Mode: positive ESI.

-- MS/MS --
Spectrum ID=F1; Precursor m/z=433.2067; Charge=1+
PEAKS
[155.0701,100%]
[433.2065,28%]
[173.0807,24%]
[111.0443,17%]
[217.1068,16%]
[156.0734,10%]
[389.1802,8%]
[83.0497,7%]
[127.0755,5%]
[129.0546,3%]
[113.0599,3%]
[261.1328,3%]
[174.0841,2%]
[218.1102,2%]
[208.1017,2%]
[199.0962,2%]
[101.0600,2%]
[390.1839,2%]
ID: Tentatively 1,4,7,14,17,20-hexaoxacyclohexacosane-8,13,21,26-tetrone, O=C1CCCCC(=O)OCCOCCOC(=O)CCCCC(=O)OCCOCCO1 (C20H32O10, [M+H]+). RT 5.6 min.
Ranked candidates for C20H32O10 [M+H]+: 1,4,7,14,17,20-hexaoxacyclohexacosane-8,13,21,26-tetrone, O=C1CCCCC(=O)OCCOCCOC(=O)CCCCC(=O)OCCOCCO1, p=0.67; none of these, p=0.33
Peaks: 433.2065 = C20H33O10+ (precursor); 389.1802 = C18H29O9+ (C2H4O lost); 217.1068 = C10H17O5+; 127.0755 = C7H11O2+; 111.0443 = C6H7O2+; 83.0497 = C5H7O+

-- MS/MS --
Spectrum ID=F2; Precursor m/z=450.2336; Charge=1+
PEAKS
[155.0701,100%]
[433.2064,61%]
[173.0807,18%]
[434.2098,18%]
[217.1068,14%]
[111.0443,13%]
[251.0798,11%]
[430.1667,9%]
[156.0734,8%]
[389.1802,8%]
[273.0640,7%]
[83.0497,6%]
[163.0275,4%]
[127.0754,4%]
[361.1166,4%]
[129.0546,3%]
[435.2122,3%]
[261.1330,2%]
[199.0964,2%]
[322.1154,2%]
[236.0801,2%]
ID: [M+NH4]+ of C20H32O10, probably 1,4,7,14,17,20-hexaoxacyclohexacosane-8,13,21,26-tetrone, O=C1CCCCC(=O)OCCOCCOC(=O)CCCCC(=O)OCCOCCO1. RT 5.6 min.
Ranked candidates for C20H32O10 [M+NH4]+: 1,4,7,14,17,20-hexaoxacyclohexacosane-8,13,21,26-tetrone, O=C1CCCCC(=O)OCCOCCOC(=O)CCCCC(=O)OCCOCCO1, p=0.73; none of these, p=0.27
Peaks: 433.2064 = C20H33O10+ (NH3 lost); 389.1802 = C18H29O9+ (C2H7NO lost); 217.1068 = C10H17O5+; 127.0754 = C7H11O2+; 111.0443 = C6H7O2+; 83.0497 = C5H7O+

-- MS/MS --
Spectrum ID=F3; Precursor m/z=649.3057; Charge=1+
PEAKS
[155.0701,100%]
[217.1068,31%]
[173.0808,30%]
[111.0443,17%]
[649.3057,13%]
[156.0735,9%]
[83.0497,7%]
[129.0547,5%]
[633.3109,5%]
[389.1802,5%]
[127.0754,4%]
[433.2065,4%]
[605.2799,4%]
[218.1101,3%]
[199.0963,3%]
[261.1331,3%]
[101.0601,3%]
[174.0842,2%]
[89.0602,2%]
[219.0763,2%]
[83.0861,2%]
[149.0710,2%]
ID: Tentative composition C30H49O15+. RT 5.6 min.
Ranked candidates for C30H48O15 [M+H]+: O=C1CCCCC(=O)OCCOCCOC(=O)CCCCC(=O)OCCOCCOC(=O)CCCCC(=O)OCCOCCO1 (in silico), p=0.22; none of these, p=0.78
Peaks: 649.3057 = C30H49O15+ (precursor); 389.1802 = C18H29O9+; 217.1068 = C10H17O5+; 129.0547 = C6H9O3+; 127.0754 = C7H11O2+; 111.0443 = C6H7O2+; 83.0497 = C5H7O+

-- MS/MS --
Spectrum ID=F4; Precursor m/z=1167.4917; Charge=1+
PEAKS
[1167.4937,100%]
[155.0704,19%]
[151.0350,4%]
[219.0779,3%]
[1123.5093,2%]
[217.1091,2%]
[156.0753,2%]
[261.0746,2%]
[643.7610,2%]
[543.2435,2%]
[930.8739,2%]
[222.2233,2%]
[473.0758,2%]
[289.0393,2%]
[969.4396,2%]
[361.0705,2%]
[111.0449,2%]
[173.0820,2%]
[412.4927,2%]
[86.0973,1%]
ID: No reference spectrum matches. No formula scored well. Losses from the precursor: CO2 to 1123.5093. Low-mass fragments fit 86.0973 C5H12N+. RT 5.6 min.

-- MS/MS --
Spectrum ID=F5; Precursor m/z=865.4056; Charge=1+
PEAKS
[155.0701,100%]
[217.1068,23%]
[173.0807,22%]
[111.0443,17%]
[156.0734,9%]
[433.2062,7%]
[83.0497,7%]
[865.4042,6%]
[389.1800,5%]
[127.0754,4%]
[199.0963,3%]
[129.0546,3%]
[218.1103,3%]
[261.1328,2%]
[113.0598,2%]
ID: Tentative composition C40H65O20+. RT 5.7 min.
Peaks: 865.4042 = C40H65O20+ (precursor); 433.2062 = C20H33O10+; 389.1800 = C18H29O9+; 217.1068 = C10H17O5+; 127.0754 = C7H11O2+; 111.0443 = C6H7O2+; 83.0497 = C5H7O+

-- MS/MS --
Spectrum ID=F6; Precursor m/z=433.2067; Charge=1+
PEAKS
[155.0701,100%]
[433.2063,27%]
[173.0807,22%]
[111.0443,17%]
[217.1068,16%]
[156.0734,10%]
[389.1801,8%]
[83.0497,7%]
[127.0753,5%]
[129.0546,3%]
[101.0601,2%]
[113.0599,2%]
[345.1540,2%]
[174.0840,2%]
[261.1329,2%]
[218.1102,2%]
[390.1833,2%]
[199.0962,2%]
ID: Tentatively 1,4,7,14,17,20-hexaoxacyclohexacosane-8,13,21,26-tetrone, O=C1CCCCC(=O)OCCOCCOC(=O)CCCCC(=O)OCCOCCO1 (C20H32O10, [M+H]+). Likely class: Carboxylic acids and derivatives. RT 5.7 min.
Ranked candidates for C20H32O10 [M+H]+: 1,4,7,14,17,20-hexaoxacyclohexacosane-8,13,21,26-tetrone, O=C1CCCCC(=O)OCCOCCOC(=O)CCCCC(=O)OCCOCCO1, p=0.67; none of these, p=0.33
Peaks: 433.2063 = C20H33O10+ (precursor); 389.1801 = C18H29O9+ (C2H4O lost); 217.1068 = C10H17O5+; 127.0753 = C7H11O2+; 111.0443 = C6H7O2+; 83.0497 = C5H7O+

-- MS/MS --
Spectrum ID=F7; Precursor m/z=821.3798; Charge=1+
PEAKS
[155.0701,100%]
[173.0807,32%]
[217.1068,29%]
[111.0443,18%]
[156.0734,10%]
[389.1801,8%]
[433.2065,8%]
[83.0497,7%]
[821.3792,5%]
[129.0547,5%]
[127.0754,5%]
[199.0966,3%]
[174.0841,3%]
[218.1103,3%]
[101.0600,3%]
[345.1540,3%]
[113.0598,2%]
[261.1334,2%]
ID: Tentative composition C38H61O19+. RT 5.7 min.
Ranked candidates for C38H60O19 [M+H]+: O=C1CCCCC(=O)OCCOCCOC(=O)CCCCC(=O)OCCOC(=O)CCCCC(=O)OCCOCCOC(=O)CCCCC(=O)OCCOCCO1 (in silico), p=0.18; none of these, p=0.82
Peaks: 821.3792 = C38H61O19+ (precursor); 433.2065 = C20H33O10+; 389.1801 = C18H29O9+; 217.1068 = C10H17O5+; 129.0547 = C6H9O3+; 127.0754 = C7H11O2+; 111.0443 = C6H7O2+; 83.0497 = C5H7O+

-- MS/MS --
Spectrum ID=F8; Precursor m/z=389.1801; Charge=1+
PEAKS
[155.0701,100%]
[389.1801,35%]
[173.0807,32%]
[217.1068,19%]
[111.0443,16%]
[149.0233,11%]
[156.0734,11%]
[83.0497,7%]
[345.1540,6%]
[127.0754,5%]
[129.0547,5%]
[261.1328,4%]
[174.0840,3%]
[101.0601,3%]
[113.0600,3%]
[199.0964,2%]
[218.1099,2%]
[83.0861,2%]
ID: Tentatively 1,4,7,14,17-pentaoxacyclotricosane-8,13,18,23-tetrone, O=C1CCCCC(=O)OCCOC(=O)CCCCC(=O)OCCOCCO1 (C18H28O9, [M+H]+). RT 5.7 min.
Ranked candidates for C18H28O9 [M+H]+: 1,4,7,14,17-pentaoxacyclotricosane-8,13,18,23-tetrone, O=C1CCCCC(=O)OCCOC(=O)CCCCC(=O)OCCOCCO1, p=0.65; none of these, p=0.35
Peaks: 389.1801 = C18H29O9+ (precursor); 345.1540 = C16H25O8+ (C2H4O lost); 217.1068 = C10H17O5+; 149.0233 = C8H5O3+; 129.0547 = C6H9O3+; 127.0754 = C7H11O2+; 111.0443 = C6H7O2+; 83.0497 = C5H7O+

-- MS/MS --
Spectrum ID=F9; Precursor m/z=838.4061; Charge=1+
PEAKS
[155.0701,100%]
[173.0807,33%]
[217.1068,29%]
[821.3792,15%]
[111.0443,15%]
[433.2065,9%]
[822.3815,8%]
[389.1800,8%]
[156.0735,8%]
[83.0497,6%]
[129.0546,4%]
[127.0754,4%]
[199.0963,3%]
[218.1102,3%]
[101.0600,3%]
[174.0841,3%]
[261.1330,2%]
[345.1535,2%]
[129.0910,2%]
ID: Ion C38H64NO19+, likely [M+NH4]+ of C38H60O19; structure open. RT 5.7 min.
Peaks: 822.3815 = C37H60NO19+ (CH4 lost); 821.3792 = C38H61O19+ (NH3 lost); 433.2065 = C20H33O10+; 389.1800 = C18H29O9+; 217.1068 = C10H17O5+; 129.0546 = C6H9O3+; 111.0443 = C6H7O2+; 83.0497 = C5H7O+

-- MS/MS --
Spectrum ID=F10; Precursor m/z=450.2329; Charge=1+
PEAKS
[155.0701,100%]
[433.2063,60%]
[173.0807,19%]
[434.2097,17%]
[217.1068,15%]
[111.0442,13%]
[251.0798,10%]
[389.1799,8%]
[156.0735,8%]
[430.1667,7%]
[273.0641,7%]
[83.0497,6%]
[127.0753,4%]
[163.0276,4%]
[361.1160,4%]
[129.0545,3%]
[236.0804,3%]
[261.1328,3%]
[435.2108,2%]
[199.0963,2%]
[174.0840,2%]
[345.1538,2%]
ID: [M+NH4]+ of C20H32O10, probably 1,4,7,14,17,20-hexaoxacyclohexacosane-8,13,21,26-tetrone, O=C1CCCCC(=O)OCCOCCOC(=O)CCCCC(=O)OCCOCCO1. Likely class: Carboxylic acids and derivatives. RT 5.7 min.
Ranked candidates for C20H32O10 [M+NH4]+: 1,4,7,14,17,20-hexaoxacyclohexacosane-8,13,21,26-tetrone, O=C1CCCCC(=O)OCCOCCOC(=O)CCCCC(=O)OCCOCCO1, p=0.73; none of these, p=0.27
Peaks: 433.2063 = C20H33O10+ (NH3 lost); 389.1799 = C18H29O9+ (C2H7NO lost); 217.1068 = C10H17O5+; 127.0753 = C7H11O2+; 111.0442 = C6H7O2+; 83.0497 = C5H7O+

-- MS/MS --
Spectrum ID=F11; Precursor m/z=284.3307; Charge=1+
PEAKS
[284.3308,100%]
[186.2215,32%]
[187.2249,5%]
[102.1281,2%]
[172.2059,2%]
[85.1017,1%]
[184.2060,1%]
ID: Tentative composition C19H42N+. RT 5.7 min.
Peaks: 284.3308 = C19H42N+ (precursor); 186.2215 = C12H28N+ (C7H14 lost); 172.2059 = C11H26N+; 102.1281 = C6H16N+

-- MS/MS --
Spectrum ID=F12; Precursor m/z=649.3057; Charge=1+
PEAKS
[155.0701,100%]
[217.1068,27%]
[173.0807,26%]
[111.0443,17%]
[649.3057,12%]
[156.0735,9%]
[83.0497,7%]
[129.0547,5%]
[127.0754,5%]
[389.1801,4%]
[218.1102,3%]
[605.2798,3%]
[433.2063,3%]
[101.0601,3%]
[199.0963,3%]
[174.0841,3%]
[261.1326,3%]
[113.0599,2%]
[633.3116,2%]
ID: Tentative composition C30H49O15+. RT 5.7 min.
Ranked candidates for C30H48O15 [M+H]+: O=C1CCCCC(=O)OCCOCCOC(=O)CCCCC(=O)OCCOCCOC(=O)CCCCC(=O)OCCOCCO1 (in silico), p=0.22; none of these, p=0.78
Peaks: 649.3057 = C30H49O15+ (precursor); 389.1801 = C18H29O9+; 217.1068 = C10H17O5+; 129.0547 = C6H9O3+; 127.0754 = C7H11O2+; 111.0443 = C6H7O2+; 83.0497 = C5H7O+

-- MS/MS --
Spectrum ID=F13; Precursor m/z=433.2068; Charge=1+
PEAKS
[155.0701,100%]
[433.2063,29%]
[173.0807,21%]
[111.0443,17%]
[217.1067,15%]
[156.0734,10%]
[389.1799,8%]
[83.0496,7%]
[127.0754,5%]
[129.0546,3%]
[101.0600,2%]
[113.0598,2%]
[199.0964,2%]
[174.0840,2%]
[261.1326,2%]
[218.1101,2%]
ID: Tentatively 1,4,7,14,17,20-hexaoxacyclohexacosane-8,13,21,26-tetrone, O=C1CCCCC(=O)OCCOCCOC(=O)CCCCC(=O)OCCOCCO1 (C20H32O10, [M+H]+). Likely class: Carboxylic acids and derivatives. RT 5.8 min.
Ranked candidates for C20H32O10 [M+H]+: 1,4,7,14,17,20-hexaoxacyclohexacosane-8,13,21,26-tetrone, O=C1CCCCC(=O)OCCOCCOC(=O)CCCCC(=O)OCCOCCO1, p=0.67; none of these, p=0.33
Peaks: 433.2063 = C20H33O10+ (precursor); 389.1799 = C18H29O9+ (C2H4O lost); 217.1067 = C10H17O5+; 127.0754 = C7H11O2+; 111.0443 = C6H7O2+; 83.0496 = C5H7O+

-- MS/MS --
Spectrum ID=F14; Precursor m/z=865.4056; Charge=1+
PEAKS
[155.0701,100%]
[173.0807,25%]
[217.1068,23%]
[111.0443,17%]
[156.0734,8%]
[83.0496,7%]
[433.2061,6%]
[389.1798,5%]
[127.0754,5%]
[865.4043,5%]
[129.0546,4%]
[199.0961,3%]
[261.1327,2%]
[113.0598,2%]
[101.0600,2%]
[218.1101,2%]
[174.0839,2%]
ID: Tentative composition C40H65O20+. RT 5.8 min.
Peaks: 865.4043 = C40H65O20+ (precursor); 433.2061 = C20H33O10+; 389.1798 = C18H29O9+; 217.1068 = C10H17O5+; 127.0754 = C7H11O2+; 111.0443 = C6H7O2+; 83.0496 = C5H7O+

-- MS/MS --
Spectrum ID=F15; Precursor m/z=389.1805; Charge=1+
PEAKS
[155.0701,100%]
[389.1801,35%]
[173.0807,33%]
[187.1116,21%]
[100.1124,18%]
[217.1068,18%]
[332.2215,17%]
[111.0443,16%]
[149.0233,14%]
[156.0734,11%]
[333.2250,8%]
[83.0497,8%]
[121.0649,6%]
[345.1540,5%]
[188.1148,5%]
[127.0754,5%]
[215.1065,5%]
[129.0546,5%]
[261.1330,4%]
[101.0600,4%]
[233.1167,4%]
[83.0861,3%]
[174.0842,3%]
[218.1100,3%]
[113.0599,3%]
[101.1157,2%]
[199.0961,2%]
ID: Tentatively 1,4,7,14,17-pentaoxacyclotricosane-8,13,18,23-tetrone, O=C1CCCCC(=O)OCCOC(=O)CCCCC(=O)OCCOCCO1 or a related isomer (C18H28O9, [M+H]+). RT 5.8 min.
Ranked candidates: 1,4,7,14,17-pentaoxacyclotricosane-8,13,18,23-tetrone, O=C1CCCCC(=O)OCCOC(=O)CCCCC(=O)OCCOCCO1 as [M+H]+, p=0.22; O=C(O)CCCCC(=O)OCCOCCOCCOC(=O)CCCCC(=O)O as [M+H-H2O]+, p=0.05; none of these, p=0.73
Peaks: 389.1801 = C18H29O9+ (precursor); 345.1540 = C16H25O8+ (C2H4O lost); 217.1068 = C10H17O5+; 187.1116 = C13H15O+; 149.0233 = C8H5O3+; 129.0546 = C6H9O3+; 127.0754 = C7H11O2+; 121.0649 = C8H9O+; 111.0443 = C6H7O2+; 83.0497 = C5H7O+

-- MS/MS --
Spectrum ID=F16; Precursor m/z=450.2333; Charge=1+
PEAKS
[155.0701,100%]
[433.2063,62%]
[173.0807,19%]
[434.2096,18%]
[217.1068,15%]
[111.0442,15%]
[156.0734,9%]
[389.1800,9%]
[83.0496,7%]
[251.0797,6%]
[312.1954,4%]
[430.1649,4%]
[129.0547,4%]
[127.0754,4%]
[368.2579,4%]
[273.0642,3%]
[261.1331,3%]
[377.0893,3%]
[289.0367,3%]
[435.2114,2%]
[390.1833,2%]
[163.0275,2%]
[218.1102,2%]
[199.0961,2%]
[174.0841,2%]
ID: [M+NH4]+ of C20H32O10, probably 1,4,7,14,17,20-hexaoxacyclohexacosane-8,13,21,26-tetrone, O=C1CCCCC(=O)OCCOCCOC(=O)CCCCC(=O)OCCOCCO1. Likely class: Carboxylic acids and derivatives. RT 5.8 min.
Ranked candidates for C20H32O10 [M+NH4]+: 1,4,7,14,17,20-hexaoxacyclohexacosane-8,13,21,26-tetrone, O=C1CCCCC(=O)OCCOCCOC(=O)CCCCC(=O)OCCOCCO1, p=0.73; none of these, p=0.27
Peaks: 433.2063 = C20H33O10+ (NH3 lost); 389.1800 = C18H29O9+ (C2H7NO lost); 217.1068 = C10H17O5+; 111.0442 = C6H7O2+; 83.0496 = C5H7O+

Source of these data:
Species: Homo sapiens
Instrument: Q Exactive
Study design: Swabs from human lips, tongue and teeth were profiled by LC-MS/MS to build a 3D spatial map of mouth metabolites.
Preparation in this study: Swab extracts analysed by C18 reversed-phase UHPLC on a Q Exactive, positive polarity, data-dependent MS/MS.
Method: C18 RP-UHPLC, Q Exactive, positive mode
Material: mouth swab
Project: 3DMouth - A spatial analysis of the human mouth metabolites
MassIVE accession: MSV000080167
